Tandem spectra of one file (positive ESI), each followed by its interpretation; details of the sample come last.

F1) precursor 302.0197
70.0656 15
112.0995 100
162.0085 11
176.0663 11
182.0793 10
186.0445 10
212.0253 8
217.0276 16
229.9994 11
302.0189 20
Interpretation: Small ions: 70.0656 C4H8N+. Often a marker: 70.0656 (proline immonium); isomers are possible. Eluted at 0.4 min.

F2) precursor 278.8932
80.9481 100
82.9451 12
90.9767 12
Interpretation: Likely inorganic or metal-containing ion. Eluted at 0.3 min.

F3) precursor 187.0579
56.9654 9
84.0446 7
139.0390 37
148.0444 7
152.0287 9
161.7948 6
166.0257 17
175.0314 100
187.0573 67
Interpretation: Small ions: 84.0446 C4H6NO+. Eluted at 0.4 min.

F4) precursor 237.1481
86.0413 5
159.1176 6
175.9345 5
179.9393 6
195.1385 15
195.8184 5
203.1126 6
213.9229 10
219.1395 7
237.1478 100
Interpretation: Ion formula C14H21O3+; adduct and structure open. A better scan would help confirm this. Eluted at 4.1 min.

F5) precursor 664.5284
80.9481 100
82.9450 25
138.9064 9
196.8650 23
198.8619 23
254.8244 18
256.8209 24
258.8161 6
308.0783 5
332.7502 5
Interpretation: Likely inorganic or metal-containing ion. Eluted at 0.3 min.

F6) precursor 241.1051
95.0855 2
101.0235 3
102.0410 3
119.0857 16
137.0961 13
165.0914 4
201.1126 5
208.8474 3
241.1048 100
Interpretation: Small ions: 137.0961 C9H13O+, 101.0235 C4H5O3+, 95.0855 C7H11+. Ranked ion formulas (unconfirmed): C10H18NaO5+ (score 0.21, explains 82%). Eluted at 2.7 min.

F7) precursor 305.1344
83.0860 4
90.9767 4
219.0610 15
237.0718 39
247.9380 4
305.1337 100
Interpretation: Neutral losses: C5H8 to 237.0718. Small ions: 83.0860 C6H11+. Eluted at 3.5 min.

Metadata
Organism: Homo sapiens
MS platform: Q Exactive
Study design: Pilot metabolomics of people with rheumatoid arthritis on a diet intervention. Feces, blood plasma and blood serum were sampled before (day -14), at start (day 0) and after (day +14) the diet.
Clinical group: rheumatoid arthritis
Treatment: Rox diet
Time: day 0 of diet
Material: blood serum
Project: Pilot Data - Human Rheumatoid arthritis
Tags: blood serum, blood plasma, fecal, human, metabolomics
